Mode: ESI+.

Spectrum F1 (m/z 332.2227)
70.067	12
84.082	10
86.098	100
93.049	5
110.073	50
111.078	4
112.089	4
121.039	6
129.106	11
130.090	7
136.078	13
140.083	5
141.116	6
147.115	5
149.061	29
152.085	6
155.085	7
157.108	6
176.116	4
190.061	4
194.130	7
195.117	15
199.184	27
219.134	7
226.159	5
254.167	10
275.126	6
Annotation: Low-mass fragments fit 86.098 C5H12N+, 84.082 C5H10N+, 70.067 C4H8N+. No formula scored well. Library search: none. Retention time: 2.4 min.

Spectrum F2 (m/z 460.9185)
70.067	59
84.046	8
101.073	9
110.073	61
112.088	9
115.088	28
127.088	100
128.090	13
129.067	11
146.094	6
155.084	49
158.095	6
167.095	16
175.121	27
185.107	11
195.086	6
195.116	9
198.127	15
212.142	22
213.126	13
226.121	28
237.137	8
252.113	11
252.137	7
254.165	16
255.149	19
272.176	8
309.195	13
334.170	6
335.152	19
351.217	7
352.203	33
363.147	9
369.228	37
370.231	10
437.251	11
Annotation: Low-mass fragments fit 115.088 C5H11N2O+, 101.073 C4H9N2O+, 84.046 C4H6NO+, 70.067 C4H8N+. No formula scored well. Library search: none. Retention time: 2.4 min.

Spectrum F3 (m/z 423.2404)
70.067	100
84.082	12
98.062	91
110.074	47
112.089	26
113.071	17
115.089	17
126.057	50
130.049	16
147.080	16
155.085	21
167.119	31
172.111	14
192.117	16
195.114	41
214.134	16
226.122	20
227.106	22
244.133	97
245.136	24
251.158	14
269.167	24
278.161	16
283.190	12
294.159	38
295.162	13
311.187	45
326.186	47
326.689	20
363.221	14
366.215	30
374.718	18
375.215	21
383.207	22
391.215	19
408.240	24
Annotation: Neutral losses: CH4O to 391.215, C2H4O2 to 363.221. Low-mass fragments fit 84.082 C5H10N+. No formula scored well. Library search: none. Retention time: 2.4 min.

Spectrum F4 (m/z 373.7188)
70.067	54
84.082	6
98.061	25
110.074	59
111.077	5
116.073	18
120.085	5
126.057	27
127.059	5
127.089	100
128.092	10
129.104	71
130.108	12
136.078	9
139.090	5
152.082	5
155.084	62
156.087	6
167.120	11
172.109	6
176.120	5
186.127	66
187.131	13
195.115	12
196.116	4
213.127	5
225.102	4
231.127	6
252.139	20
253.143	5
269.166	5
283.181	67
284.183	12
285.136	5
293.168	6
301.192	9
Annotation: Low-mass fragments fit 129.104 C6H13N2O+, 127.089 C6H11N2O+, 116.073 C5H10NO2+, 84.082 C5H10N+, 70.067 C4H8N+. No formula scored well. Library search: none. Retention time: 2.5 min.

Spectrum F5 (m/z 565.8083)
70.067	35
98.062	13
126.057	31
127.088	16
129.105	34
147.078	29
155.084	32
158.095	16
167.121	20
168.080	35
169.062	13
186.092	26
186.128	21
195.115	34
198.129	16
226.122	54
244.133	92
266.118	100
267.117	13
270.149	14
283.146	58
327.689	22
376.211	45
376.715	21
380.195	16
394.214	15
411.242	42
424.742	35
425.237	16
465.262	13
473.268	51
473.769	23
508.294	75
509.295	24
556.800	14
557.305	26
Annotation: Low-mass fragments fit 126.057 C6H8NO2+, 98.062 C5H8NO+, 70.067 C4H8N+. No formula scored well. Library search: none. Retention time: 2.5 min.

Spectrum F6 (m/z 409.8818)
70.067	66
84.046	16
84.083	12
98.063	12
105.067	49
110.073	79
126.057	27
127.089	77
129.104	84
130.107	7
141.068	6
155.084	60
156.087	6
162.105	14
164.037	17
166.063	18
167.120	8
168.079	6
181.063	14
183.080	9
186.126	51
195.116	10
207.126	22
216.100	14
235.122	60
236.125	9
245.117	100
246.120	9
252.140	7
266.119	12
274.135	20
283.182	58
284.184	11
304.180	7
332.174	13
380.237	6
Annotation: Low-mass fragments fit 129.104 C6H13N2O+, 127.089 C6H11N2O+, 126.057 C6H8NO2+, 84.046 C4H6NO+, 70.067 C4H8N+. No formula scored well. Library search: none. Retention time: 2.5 min.

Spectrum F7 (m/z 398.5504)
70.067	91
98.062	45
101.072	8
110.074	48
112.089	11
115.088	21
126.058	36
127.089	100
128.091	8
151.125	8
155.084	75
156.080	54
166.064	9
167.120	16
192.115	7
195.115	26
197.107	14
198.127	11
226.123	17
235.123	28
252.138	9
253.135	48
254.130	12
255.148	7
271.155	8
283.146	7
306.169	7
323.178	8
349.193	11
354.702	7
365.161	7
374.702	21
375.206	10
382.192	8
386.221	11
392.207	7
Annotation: Low-mass fragments fit 151.125 C9H15N2+, 127.089 C6H11N2O+, 115.088 C5H11N2O+, 101.072 C4H9N2O+, 70.067 C4H8N+. No formula scored well. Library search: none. Retention time: 2.5 min.

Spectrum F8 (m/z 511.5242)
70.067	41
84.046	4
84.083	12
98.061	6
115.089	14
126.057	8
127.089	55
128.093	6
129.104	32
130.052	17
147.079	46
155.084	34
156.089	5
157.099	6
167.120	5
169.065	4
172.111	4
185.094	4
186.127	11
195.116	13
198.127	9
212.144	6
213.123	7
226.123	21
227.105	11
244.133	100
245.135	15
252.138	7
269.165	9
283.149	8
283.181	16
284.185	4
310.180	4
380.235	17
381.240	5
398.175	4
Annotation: Low-mass fragments fit 126.057 C6H8NO2+, 115.089 C5H11N2O+, 84.083 C5H10N+, 70.067 C4H8N+. No formula scored well. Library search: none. Retention time: 2.5 min.

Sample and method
Species: Homo sapiens
MS platform: maXis
Time: time point 6
Extract: methanol
Material: saliva
Study: SEED - Saliva Metabolomics
Keywords: SEED, Saliva
